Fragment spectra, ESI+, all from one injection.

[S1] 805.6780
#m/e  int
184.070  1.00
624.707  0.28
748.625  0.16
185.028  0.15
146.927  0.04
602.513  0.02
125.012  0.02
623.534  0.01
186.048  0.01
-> Ion formula probably C45H94N2O7P+. Retention 1770 s.

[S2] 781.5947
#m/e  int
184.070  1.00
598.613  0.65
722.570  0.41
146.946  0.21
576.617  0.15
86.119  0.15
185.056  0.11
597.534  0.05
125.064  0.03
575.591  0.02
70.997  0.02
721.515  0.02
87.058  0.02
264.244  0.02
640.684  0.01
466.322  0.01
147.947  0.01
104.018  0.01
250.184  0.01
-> Ion formula probably C45H83NO7P+. The selected precursor is its M+1 isotope peak. Retention 1770 s.

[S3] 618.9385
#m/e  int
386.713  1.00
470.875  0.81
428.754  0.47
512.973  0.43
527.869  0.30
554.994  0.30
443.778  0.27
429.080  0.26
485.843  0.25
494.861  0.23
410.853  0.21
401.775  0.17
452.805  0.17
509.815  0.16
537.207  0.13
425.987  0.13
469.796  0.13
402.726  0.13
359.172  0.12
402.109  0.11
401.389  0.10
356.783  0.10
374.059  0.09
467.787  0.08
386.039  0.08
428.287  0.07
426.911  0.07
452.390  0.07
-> Reads as inorganic or metal-containing ion. Estimated probability 0.65. Retention 1770 s.

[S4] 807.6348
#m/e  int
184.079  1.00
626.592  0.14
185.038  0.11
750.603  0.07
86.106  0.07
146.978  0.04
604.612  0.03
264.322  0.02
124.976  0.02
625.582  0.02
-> Ion formula probably C45H89N2NaO6P+. A better scan would help confirm this. Retention 1771 s.

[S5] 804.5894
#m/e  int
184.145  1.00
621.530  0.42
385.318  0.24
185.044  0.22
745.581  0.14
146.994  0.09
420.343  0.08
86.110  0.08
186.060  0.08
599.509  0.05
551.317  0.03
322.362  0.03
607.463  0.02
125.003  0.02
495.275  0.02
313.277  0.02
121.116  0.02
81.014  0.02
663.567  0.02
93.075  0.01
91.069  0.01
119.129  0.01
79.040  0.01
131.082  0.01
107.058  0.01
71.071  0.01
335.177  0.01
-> Ion formula probably C47H83NO7P+. Likely class: Glycerophospholipids. A better scan would help confirm this. Estimated probability 0.88. Retention 1771 s.

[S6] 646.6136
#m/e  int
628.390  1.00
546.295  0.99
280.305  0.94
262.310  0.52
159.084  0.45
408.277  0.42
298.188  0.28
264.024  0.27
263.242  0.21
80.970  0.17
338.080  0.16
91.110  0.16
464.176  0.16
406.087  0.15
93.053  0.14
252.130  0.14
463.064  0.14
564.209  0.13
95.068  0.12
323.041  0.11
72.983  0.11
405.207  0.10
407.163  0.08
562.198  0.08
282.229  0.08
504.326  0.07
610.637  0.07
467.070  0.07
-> Ion formula probably C42H80NO3+. Some main peaks are unassigned, so the spectrum may be mixed. Retention 1771 s.

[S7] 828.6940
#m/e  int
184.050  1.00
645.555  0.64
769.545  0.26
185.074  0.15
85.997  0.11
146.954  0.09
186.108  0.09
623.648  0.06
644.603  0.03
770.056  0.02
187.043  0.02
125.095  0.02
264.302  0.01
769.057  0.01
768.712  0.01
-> Likely the lipid SM 42:3;O2 (C47H91N2O6P, [M+NH4]+). Another ion of the same compound would help confirm this. Estimated probability 0.72. Retention 1771 s.
Peak formulas, by exact mass: 645.555 C38H78O5P+; 623.648 C45H83+; 184.050 C10H6N3O+

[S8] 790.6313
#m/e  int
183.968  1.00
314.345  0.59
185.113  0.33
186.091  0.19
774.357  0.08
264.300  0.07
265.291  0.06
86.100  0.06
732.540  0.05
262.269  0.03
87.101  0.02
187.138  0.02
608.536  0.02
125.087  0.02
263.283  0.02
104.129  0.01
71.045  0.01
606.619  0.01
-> Ion formula probably C44H89NO8P+. Some main peaks are unassigned, so the spectrum may be mixed. Retention 1772 s.

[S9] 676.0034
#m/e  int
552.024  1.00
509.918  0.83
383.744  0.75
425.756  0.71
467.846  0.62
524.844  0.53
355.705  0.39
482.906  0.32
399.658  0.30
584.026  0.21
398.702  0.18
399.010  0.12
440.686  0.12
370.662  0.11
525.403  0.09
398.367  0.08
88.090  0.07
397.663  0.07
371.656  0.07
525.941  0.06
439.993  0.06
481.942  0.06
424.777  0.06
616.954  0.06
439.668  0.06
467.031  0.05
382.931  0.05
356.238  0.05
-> Reads as inorganic or metal-containing ion. Estimated probability 0.65. Retention 1772 s.

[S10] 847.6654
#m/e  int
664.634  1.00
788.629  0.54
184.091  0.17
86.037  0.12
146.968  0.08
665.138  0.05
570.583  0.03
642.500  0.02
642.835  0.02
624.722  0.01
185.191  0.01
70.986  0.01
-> C48H93N2NaO6P+; most likely C48H93N2O6P as [M+Na]+. No structure assigned. A better scan would help confirm this. Estimated probability 0.85. Retention 1772 s.
Peak formulas, by exact mass: 664.634 C44H83NNaO+

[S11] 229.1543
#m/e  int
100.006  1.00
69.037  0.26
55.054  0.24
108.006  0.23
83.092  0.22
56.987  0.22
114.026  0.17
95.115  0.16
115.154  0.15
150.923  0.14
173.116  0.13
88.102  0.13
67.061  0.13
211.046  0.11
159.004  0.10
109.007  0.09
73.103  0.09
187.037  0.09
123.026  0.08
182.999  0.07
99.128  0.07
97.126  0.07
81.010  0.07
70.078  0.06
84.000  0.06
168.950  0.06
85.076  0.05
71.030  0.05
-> Ion formula probably C11H21N2O3+. A better scan would help confirm this. Retention 1772 s.

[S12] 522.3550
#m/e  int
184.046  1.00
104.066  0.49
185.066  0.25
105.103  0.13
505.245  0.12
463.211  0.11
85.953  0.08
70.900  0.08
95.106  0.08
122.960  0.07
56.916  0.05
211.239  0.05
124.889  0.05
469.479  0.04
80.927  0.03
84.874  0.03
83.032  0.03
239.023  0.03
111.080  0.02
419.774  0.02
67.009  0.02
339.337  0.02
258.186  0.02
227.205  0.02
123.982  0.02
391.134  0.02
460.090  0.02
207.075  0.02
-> Composition C26H53NO7P+; not identified further. A better scan would help confirm this. Retention 1772 s.

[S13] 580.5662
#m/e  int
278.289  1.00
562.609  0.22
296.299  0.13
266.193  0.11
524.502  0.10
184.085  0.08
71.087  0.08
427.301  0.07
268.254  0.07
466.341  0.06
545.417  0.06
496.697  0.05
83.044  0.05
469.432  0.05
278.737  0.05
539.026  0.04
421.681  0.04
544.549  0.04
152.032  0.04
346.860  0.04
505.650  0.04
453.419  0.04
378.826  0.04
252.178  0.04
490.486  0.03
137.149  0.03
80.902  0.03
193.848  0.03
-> Ion formula probably C37H74NO3+. Some main peaks are unassigned, so the spectrum may be mixed. Retention 1772 s.

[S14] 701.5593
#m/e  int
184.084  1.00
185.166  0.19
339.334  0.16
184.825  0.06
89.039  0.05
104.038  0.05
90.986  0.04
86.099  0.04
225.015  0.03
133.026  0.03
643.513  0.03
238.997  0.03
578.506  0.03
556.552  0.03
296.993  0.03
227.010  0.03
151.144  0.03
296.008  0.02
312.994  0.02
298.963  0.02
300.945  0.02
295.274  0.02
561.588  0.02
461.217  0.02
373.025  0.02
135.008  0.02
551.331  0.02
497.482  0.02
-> Ion formula probably C39H78N2O6P+. Estimated probability 0.57. Retention 1773 s.
Peak formulas, by exact mass: 184.084 C8H12N2O3+•; 89.039 C7H5+

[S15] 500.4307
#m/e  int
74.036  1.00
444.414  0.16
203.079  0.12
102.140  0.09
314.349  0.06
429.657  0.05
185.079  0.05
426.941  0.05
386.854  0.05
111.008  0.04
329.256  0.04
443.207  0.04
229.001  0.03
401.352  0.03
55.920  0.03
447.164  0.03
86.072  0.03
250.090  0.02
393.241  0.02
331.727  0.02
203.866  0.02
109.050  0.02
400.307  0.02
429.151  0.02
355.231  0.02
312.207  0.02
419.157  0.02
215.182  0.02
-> Candidate ion formulas, none certain: C29H58NO5+ 0.24. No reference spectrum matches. Retention 1774 s.

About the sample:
Organism or sample type: Homo sapiens
Acquired on: Orbitrap Eclipse
Preparation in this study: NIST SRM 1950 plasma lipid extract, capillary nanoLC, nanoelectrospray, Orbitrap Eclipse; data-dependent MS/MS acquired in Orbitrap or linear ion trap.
Method: MS/MS in quadrupole linear ion trap
Material: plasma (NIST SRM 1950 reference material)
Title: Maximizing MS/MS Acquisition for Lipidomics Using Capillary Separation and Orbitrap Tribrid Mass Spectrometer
